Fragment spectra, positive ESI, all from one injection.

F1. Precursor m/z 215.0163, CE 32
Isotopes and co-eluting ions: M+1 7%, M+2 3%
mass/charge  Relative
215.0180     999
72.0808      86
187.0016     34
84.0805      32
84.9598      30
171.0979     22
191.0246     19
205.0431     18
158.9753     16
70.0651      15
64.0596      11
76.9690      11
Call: Reads as inorganic or metal-containing ion. This scan alone may not settle the call. Estimated probability 0.78. It comes off at 1.7 min.

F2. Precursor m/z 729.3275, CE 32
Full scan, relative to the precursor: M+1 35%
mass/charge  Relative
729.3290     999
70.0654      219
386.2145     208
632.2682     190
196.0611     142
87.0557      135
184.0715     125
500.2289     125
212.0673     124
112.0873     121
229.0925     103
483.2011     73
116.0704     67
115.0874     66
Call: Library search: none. No formula scored well. Low-mass fragments fit 116.0704 C5H10NO2+, 112.0873 C5H10N3+, 87.0557 C3H7N2O+, 70.0654 C4H8N+. Commonly read as 70.0654 (proline immonium), though other structures fit. It comes off at 1.7 min.

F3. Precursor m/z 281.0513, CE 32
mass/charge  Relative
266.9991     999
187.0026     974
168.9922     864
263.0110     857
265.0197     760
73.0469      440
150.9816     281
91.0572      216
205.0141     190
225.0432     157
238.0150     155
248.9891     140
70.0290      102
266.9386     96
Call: Reads as siloxane background ion. This scan alone may not settle the call. Estimated probability 0.93. It comes off at 1.7 min.

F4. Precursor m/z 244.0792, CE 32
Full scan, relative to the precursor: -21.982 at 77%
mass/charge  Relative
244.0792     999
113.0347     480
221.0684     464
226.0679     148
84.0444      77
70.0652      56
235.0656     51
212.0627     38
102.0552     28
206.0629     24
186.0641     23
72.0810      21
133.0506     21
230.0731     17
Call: Assigned ions: 226.0679 C8H13NNaO5+, 102.0552 C4H8NO2+, 84.0444 C4H6NO+, 70.0652 C4H8N+. C8H15NNaO6+; most likely C8H15NO6 as [M+Na]+. No structure assigned. It comes off at 1.8 min.

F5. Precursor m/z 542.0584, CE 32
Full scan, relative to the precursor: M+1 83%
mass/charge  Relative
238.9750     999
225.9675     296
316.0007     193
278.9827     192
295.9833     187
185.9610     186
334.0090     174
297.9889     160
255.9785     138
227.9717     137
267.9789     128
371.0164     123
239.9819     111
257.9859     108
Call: Reads as inorganic or metal-containing ion. Estimated probability 0.80. It comes off at 1.8 min.

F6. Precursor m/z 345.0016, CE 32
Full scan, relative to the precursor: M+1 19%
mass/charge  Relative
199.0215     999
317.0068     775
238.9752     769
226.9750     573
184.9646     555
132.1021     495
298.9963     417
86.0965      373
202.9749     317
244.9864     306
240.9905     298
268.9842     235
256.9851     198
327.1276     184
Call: Reads as inorganic or metal-containing ion. Estimated probability 0.80. It comes off at 1.8 min.

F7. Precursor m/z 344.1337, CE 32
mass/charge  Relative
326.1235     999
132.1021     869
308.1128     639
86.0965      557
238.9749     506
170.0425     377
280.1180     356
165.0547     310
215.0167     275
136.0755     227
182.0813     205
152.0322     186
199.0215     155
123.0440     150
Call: Fragments: 326.1235 C15H20NO7+, 132.1021 C6H14NO2+. [M+H]+ of C15H21NO8; probably N-Fructosyl tyrosine, O=C(O)C(Cc1ccc(O)cc1)NCC1(O)OC(CO)C(O)C1O or a near isomer. Likely class: Carboxylic acids and derivatives. Estimated probability 0.71. The spectrum may be mixed. It comes off at 1.8 min.
Chance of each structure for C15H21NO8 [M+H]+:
N-Fructosyl tyrosine, O=C(O)C(Cc1ccc(O)cc1)NCC1(O)OC(CO)C(O)C1O, p=7%
N-(1-deoxy-fructopyranos-1-yl)-tyrosine betaine, O=C(O)C(Cc1ccc(O)cc1)NCC1(O)OCC(O)C(O)C1O, p=3%
none of these, p=90%

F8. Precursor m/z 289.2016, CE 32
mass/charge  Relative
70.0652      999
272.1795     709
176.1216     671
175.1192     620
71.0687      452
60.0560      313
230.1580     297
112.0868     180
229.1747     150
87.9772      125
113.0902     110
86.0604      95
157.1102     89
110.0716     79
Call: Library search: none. No formula scored well. Low-mass fragments fit 112.0868 C5H10N3+, 110.0716 C5H8N3+, 86.0604 C4H8NO+, 70.0652 C4H8N+. Commonly read as 70.0652 (proline immonium), though other structures fit. The spectrum may be mixed. It comes off at 1.8 min.

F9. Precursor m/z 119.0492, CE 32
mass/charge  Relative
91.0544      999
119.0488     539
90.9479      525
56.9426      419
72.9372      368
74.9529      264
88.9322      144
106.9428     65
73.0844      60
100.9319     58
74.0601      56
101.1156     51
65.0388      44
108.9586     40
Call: Tentative composition C8H7O+. Possibly formed in the source. The spectrum may be mixed. It comes off at 1.8 min.

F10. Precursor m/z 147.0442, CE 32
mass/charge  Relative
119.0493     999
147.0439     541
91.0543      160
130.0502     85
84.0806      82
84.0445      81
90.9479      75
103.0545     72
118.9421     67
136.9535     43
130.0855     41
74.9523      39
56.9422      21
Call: The ion is C9H7O2+. This scan alone may not settle the call. Estimated probability 0.97. It comes off at 1.8 min.

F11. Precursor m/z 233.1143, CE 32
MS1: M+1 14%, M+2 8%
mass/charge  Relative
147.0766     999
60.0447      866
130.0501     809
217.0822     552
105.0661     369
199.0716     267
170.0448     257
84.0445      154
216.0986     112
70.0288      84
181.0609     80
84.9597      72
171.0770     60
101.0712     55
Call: C9H17N2O5+; most likely C9H16N2O5 as [M+H]+. No structure assigned. Likely class: Carboxylic acids and derivatives. This scan alone may not settle the call. Estimated probability 0.89. It comes off at 1.8 min.
Chance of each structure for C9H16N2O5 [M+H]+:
Aspartyl-Valine, CC(C)C(NC(=O)C(N)CC(=O)O)C(=O)O, p=14%
none of these, p=86%

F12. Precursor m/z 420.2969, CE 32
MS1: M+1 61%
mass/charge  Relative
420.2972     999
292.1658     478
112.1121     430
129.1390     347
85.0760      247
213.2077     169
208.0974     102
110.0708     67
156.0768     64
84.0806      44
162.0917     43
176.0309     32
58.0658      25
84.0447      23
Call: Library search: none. No formula scored well. Low-mass fragments fit 156.0768 C6H10N3O2+, 129.1390 C7H17N2+, 112.1121 C7H14N+, 110.0708 C5H8N3+, 85.0760 C4H9N2+. It comes off at 1.8 min.

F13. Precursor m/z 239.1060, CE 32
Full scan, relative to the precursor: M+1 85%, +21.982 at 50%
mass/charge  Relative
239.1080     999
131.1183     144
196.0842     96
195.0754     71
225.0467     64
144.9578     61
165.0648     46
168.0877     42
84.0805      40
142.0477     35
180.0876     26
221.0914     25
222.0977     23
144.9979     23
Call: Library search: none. No formula scored well. Low-mass fragments fit 131.1183 C6H15N2O+, 84.0805 C5H10N+. Commonly read as 84.0805 (lysine or pipecolate immonium), though other structures fit. It comes off at 1.8 min.

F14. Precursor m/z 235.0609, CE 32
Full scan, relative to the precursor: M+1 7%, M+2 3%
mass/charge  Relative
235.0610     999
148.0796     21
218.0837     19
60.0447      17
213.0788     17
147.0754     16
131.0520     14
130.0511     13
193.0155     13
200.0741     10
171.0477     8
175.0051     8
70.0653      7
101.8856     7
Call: Probably not a sample metabolite as such: iron adduct ion, FeC6H17N3O3+. This scan alone may not settle the call. Estimated probability 0.80. It comes off at 1.9 min.

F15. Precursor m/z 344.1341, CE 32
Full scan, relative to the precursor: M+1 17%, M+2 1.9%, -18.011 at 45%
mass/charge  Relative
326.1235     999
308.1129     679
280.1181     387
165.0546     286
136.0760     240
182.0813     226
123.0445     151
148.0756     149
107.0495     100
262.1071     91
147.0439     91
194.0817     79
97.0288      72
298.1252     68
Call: Main product ions: 326.1235 C15H20NO7+, 308.1129 C15H18NO6+. [M+H]+ of C15H21NO8; probably N-Fructosyl tyrosine, O=C(O)C(Cc1ccc(O)cc1)NCC1(O)OC(CO)C(O)C1O or a near isomer. Likely class: Carboxylic acids and derivatives. Estimated probability 0.82. It comes off at 1.9 min.
Chance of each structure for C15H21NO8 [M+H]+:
N-(1-deoxy-fructopyranos-1-yl)-tyrosine betaine, O=C(O)C(Cc1ccc(O)cc1)NCC1(O)OCC(O)C(O)C1O, p=18%
N-Fructosyl tyrosine, O=C(O)C(Cc1ccc(O)cc1)NCC1(O)OC(CO)C(O)C1O, p=17%
O=C(O)C(Cc1ccc(O)cc1)NCC(=O)C(O)C(O)C(O)CO, p=3%
none of these, p=62%

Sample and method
Sample origin: Homo sapiens
MS platform: Thermo Q Exactive HF-X Orbitrap
Run details: clinical group: low semen quality; material: seminal plasma; birth outcome: Live birth; seminal quality: LSQ
Dataset: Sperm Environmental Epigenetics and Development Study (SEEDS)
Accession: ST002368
